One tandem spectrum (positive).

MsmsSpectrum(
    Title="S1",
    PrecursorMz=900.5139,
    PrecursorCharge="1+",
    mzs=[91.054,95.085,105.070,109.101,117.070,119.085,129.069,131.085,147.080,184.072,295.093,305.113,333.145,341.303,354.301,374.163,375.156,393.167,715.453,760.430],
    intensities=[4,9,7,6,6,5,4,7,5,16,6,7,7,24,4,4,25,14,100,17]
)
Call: Small ions: 131.085 C10H11+, 119.085 C9H11+, 117.070 C9H9+, 109.101 C8H13+, 105.070 C8H9+, 95.085 C7H11+. RT = 2926 s

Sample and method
Species: Mus musculus
MS platform: LTQ Orbitrap Velos
Sample: extract: MPLEx chloroform/methanol, lipid phase; strain: C57BL/6J; time: 2 days; material: brain cortex; treatment: mock (PBS); method: LC-MS/MS lipidomics, positive mode, C18 150 mm
Dataset: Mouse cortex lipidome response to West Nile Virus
